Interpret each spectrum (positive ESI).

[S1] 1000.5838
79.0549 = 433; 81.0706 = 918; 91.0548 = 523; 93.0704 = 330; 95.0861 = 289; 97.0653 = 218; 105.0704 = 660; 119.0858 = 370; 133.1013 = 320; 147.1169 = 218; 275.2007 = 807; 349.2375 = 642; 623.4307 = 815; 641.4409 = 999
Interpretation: Tentative composition C51H86NO18+. Estimated probability 0.59. Energy setting: 27.5.
Assigned peaks: m/z 79.0549 C6H7+; m/z 81.0706 C6H9+; m/z 91.0548 C7H7+; m/z 93.0704 C7H9+; m/z 95.0861 C7H11+; m/z 97.0653 C6H9O+; m/z 105.0704 C8H9+; m/z 119.0858 C9H11+; m/z 133.1013 C10H13+; m/z 147.1169 C11H15+; m/z 275.2007 C18H27O2+; m/z 349.2375 C21H33O4+; m/z 623.4307 C39H59O6+; m/z 641.4409 C39H61O7+

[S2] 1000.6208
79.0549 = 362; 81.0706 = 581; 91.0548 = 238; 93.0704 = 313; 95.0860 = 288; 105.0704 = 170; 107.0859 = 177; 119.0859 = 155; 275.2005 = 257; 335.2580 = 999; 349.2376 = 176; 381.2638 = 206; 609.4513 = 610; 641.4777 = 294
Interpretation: By mass alone: 119.0859 C9H11+, 107.0859 C8H11+, 105.0704 C8H9+, 95.0860 C7H11+, 93.0704 C7H9+, 91.0548 C7H7+. Energy setting: 27.5.

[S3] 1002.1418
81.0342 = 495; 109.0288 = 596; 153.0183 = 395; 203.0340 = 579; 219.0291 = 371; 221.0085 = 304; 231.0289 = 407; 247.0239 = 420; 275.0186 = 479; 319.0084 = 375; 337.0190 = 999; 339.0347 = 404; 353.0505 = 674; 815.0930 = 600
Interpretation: Tentative composition C42H36NO28+. Estimated probability 0.59. Energy setting: 27.5.
Assigned peaks: m/z 81.0342 C5H5O+; m/z 109.0288 C6H5O2+; m/z 153.0183 C7H5O4+; m/z 203.0340 C11H7O4+; m/z 219.0291 C11H7O5+; m/z 231.0289 C12H7O5+; m/z 247.0239 C12H7O6+; m/z 275.0186 C13H7O7+; m/z 337.0190 C14H9O10+; m/z 339.0347 C14H11O10+; m/z 353.0505 C15H13O10+; m/z 815.0930 C35H27O23+

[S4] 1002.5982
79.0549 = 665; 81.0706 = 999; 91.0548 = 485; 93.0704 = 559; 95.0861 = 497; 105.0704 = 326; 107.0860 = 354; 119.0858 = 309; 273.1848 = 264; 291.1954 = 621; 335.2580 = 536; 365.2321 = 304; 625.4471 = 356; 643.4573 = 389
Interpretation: Likely formula C51H84O18 ([M+NH4]+, ion C51H88NO18+). Estimated probability 0.79. Energy setting: 27.5.
Assigned peaks: m/z 79.0549 C6H7+; m/z 81.0706 C6H9+; m/z 91.0548 C7H7+; m/z 93.0704 C7H9+; m/z 95.0861 C7H11+; m/z 105.0704 C8H9+; m/z 107.0860 C8H11+; m/z 119.0858 C9H11+; m/z 273.1848 C18H25O2+; m/z 291.1954 C18H27O3+; m/z 335.2580 C21H35O3+; m/z 365.2321 C21H33O5+; m/z 625.4471 C39H61O6+; m/z 643.4573 C39H63O7+

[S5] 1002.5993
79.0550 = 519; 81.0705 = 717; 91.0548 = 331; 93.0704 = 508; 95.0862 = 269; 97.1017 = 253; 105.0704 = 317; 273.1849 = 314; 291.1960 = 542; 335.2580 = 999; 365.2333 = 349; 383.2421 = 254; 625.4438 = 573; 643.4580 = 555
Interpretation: Likely formula C51H84O18 ([M+NH4]+, ion C51H88NO18+). Estimated probability 0.79. Energy setting: 27.5.
Assigned peaks: m/z 79.0550 C6H7+; m/z 81.0705 C6H9+; m/z 91.0548 C7H7+; m/z 93.0704 C7H9+; m/z 95.0862 C7H11+; m/z 97.1017 C7H13+; m/z 105.0704 C8H9+; m/z 273.1849 C18H25O2+; m/z 291.1960 C18H27O3+; m/z 335.2580 C21H35O3+; m/z 365.2333 C21H33O5+; m/z 643.4580 C39H63O7+

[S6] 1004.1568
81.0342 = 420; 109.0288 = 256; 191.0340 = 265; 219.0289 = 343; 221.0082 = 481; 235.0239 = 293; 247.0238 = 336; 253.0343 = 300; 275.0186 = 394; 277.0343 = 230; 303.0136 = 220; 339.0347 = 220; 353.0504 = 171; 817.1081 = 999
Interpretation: Likely formula C42H34O28 ([M+NH4]+, ion C42H38NO28+). Likely class: Tannins. Estimated probability 0.85. Energy setting: 27.5.
Assigned peaks: m/z 81.0342 C5H5O+; m/z 109.0288 C6H5O2+; m/z 191.0340 C10H7O4+; m/z 219.0289 C11H7O5+; m/z 235.0239 C11H7O6+; m/z 247.0238 C12H7O6+; m/z 253.0343 C11H9O7+; m/z 275.0186 C13H7O7+; m/z 277.0343 C13H9O7+; m/z 339.0347 C14H11O10+; m/z 353.0504 C15H13O10+; m/z 817.1081 C35H29O23+

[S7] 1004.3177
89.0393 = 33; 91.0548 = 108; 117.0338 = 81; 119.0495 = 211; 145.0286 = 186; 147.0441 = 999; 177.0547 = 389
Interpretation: Tentatively COc1cc(C=CC(=O)OCC2OC(COC(=O)C=Cc3ccc(O)c(OC)c3)(OC3OC(COC(=O)C=Cc4ccc(O)cc4)C(O)C(O)C3O)C(OC(=O)C=Cc3ccc(O)cc3)C2O)ccc1O or a related isomer (C50H50O21, [M+NH4]+). Likely class: Carboxylic acids and derivatives. Estimated probability 0.52. Energy setting: 27.5.
Chance of each structure for C50H50O21 [M+NH4]+: COc1cc(C=CC(=O)OCC2OC(COC(=O)C=Cc3ccc(O)cc3)(OC3OC(COC(=O)C=Cc4ccc(O)cc4)C(O)C(O)C3O)C(OC(=O)C=Cc3ccc(O)c(OC)c3)C2O)ccc1O (15%); lapathoside A, COc1cc(C=CC(=O)OCC2OC(OC3(COC(=O)C=Cc4ccc(O)c(OC)c4)OC(COC(=O)C=Cc4ccc(O)cc4)C(O)C3OC(=O)C=Cc3ccc(O)cc3)C(O)C(O)C2O)ccc1O (14%); COc1cc(C=CC(=O)OCC2OC(COC(=O)C=Cc3ccc(O)c(OC)c3)(OC3OC(COC(=O)C=Cc4ccc(O)cc4)C(O)C(O)C3O)C(OC(=O)C=Cc3ccc(O)cc3)C2O)ccc1O (6%); COc1cc(C=CC(=O)OCC2OC(OC3(CO)OC(COC(=O)C=Cc4ccc(O)cc4)C(O)C3OC(=O)C=Cc3ccc(O)cc3)C(O)C(OC(=O)C=Cc3ccc(O)c(OC)c3)C2O)ccc1O (4%); none of these (61%)
Assigned peaks: m/z 91.0548 C7H7+; m/z 117.0338 C8H5O+; m/z 119.0495 C8H7O+; m/z 145.0286 C9H5O2+; m/z 147.0441 C9H7O2+; m/z 177.0547 C10H9O3+

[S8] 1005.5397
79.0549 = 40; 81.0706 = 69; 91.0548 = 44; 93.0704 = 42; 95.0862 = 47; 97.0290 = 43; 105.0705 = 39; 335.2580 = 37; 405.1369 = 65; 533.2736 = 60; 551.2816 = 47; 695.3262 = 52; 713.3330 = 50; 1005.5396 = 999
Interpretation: By mass alone: 105.0705 C8H9+, 97.0290 C5H5O2+, 95.0862 C7H11+, 93.0704 C7H9+, 91.0548 C7H7+. Energy setting: 27.5.

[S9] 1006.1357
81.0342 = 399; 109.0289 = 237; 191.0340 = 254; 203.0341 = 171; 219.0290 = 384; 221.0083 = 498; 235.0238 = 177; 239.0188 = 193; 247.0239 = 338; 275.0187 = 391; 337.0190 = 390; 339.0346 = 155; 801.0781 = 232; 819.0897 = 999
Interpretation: By mass alone: 109.0289 C6H5O2+. Energy setting: 27.5.

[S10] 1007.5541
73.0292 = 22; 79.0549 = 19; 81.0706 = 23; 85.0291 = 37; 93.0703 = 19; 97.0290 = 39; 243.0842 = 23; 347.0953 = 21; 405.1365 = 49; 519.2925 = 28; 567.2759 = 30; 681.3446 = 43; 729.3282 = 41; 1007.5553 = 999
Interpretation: Tentative composition C51H84NaO18+. Estimated probability 0.63. Energy setting: 27.5.
Assigned peaks: m/z 73.0292 C3H5O2+; m/z 79.0549 C6H7+; m/z 81.0706 C6H9+; m/z 85.0291 C4H5O2+; m/z 93.0703 C7H9+; m/z 97.0290 C5H5O2+; m/z 243.0842 C9H16NaO6+; m/z 347.0953 C12H20NaO10+; m/z 405.1365 C15H26NaO11+; m/z 519.2925 C27H44NaO8+; m/z 681.3446 C33H54NaO13+; m/z 1007.5553 C51H84NaO18+ (precursor)

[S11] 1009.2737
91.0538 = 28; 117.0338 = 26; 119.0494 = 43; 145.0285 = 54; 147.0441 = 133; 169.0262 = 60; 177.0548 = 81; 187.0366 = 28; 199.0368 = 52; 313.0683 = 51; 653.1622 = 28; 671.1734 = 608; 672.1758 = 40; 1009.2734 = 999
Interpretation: Tentatively lapathoside A, COc1cc(C=CC(=O)OCC2OC(OC3(COC(=O)C=Cc4ccc(O)c(OC)c4)OC(COC(=O)C=Cc4ccc(O)cc4)C(O)C3OC(=O)C=Cc3ccc(O)cc3)C(O)C(O)C2O)ccc1O or a related isomer (C50H50O21, [M+Na]+). Estimated probability 0.53. Energy setting: 27.5.
Chance of each structure for C50H50O21 [M+Na]+: lapathoside A, COc1cc(C=CC(=O)OCC2OC(OC3(COC(=O)C=Cc4ccc(O)c(OC)c4)OC(COC(=O)C=Cc4ccc(O)cc4)C(O)C3OC(=O)C=Cc3ccc(O)cc3)C(O)C(O)C2O)ccc1O (14%); COc1cc(C=CC(=O)OCC2OC(OC3(CO)OC(COC(=O)C=Cc4ccc(O)cc4)C(O)C3OC(=O)C=Cc3ccc(O)cc3)C(O)C(OC(=O)C=Cc3ccc(O)c(OC)c3)C2O)ccc1O (4%); none of these (82%)
Assigned peaks: m/z 91.0538 C7H7+; m/z 117.0338 C8H5O+; m/z 119.0494 C8H7O+; m/z 145.0285 C9H5O2+; m/z 147.0441 C9H7O2+; m/z 169.0262 C9H6NaO2+; m/z 177.0548 C10H9O3+; m/z 187.0366 C9H8NaO3+; m/z 199.0368 C10H8NaO3+; m/z 313.0683 C15H14NaO6+; m/z 653.1622 C34H30NaO12+; m/z 671.1734 C34H32NaO13+; m/z 1009.2734 C50H50NaO21+ (precursor)

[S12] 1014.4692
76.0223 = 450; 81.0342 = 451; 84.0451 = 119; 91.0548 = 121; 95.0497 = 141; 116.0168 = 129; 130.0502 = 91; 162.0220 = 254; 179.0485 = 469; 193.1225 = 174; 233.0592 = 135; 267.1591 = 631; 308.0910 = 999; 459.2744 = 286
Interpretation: By mass alone: 130.0502 C5H8NO3+, 95.0497 C6H7O+, 91.0548 C7H7+. Energy setting: 27.5.

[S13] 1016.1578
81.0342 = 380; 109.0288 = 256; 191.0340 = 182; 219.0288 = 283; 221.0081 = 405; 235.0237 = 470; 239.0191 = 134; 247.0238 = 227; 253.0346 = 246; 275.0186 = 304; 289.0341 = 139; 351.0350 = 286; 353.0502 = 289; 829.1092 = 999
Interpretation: Tentative composition C43H38NO28+. Estimated probability 0.76. Energy setting: 27.5.
Assigned peaks: m/z 81.0342 C5H5O+; m/z 109.0288 C6H5O2+; m/z 191.0340 C10H7O4+; m/z 219.0288 C11H7O5+; m/z 235.0237 C11H7O6+; m/z 239.0191 C10H7O7+; m/z 247.0238 C12H7O6+; m/z 253.0346 C11H9O7+; m/z 275.0186 C13H7O7+; m/z 289.0341 C14H9O7+; m/z 351.0350 C15H11O10+; m/z 353.0502 C15H13O10+; m/z 829.1092 C36H29O23+

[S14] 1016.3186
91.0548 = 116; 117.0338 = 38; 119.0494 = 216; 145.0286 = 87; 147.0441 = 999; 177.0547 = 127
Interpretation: Tentatively Vanicoside A, COc1cc(C=CC(=O)OCC2OC(OC3(COC(=O)C=Cc4ccc(O)cc4)OC(COC(=O)C=Cc4ccc(O)cc4)C(O)C3OC(=O)C=Cc3ccc(O)cc3)C(OC(C)=O)C(O)C2O)ccc1O or a related isomer (C51H50O21, [M+NH4]+). Estimated probability 0.53. Energy setting: 27.5.
Chance of each structure for C51H50O21 [M+NH4]+: Vanicoside A, COc1cc(C=CC(=O)OCC2OC(OC3(COC(=O)C=Cc4ccc(O)cc4)OC(COC(=O)C=Cc4ccc(O)cc4)C(O)C3OC(=O)C=Cc3ccc(O)cc3)C(OC(C)=O)C(O)C2O)ccc1O (35%); COc1cc(C=CC(=O)OCC2OC(OC3(COC(=O)C=Cc4ccc(O)cc4)OC(COC(=O)C=Cc4ccc(O)cc4)C(O)C3OC(=O)C=Cc3ccc(O)cc3)C(O)C(OC(C)=O)C2O)ccc1O (3%); none of these (62%)
Assigned peaks: m/z 91.0548 C7H7+; m/z 119.0494 C8H7O+; m/z 145.0286 C9H5O2+; m/z 147.0441 C9H7O2+; m/z 177.0547 C10H9O3+

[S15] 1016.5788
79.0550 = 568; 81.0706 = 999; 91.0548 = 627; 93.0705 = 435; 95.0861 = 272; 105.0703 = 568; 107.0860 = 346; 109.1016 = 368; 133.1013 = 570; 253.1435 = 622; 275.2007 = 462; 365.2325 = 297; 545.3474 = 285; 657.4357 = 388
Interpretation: Tentative composition C51H86NO19+. Estimated probability 0.56. Energy setting: 27.5.
Assigned peaks: m/z 79.0550 C6H7+; m/z 81.0706 C6H9+; m/z 91.0548 C7H7+; m/z 93.0705 C7H9+; m/z 95.0861 C7H11+; m/z 105.0703 C8H9+; m/z 107.0860 C8H11+; m/z 109.1016 C8H13+; m/z 133.1013 C10H13+; m/z 253.1435 C14H21O4+; m/z 275.2007 C18H27O2+; m/z 365.2325 C21H33O5+; m/z 657.4357 C39H61O8+

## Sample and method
Study organism: Persicaria chinensis
Acquired on: Q Exactive
Title: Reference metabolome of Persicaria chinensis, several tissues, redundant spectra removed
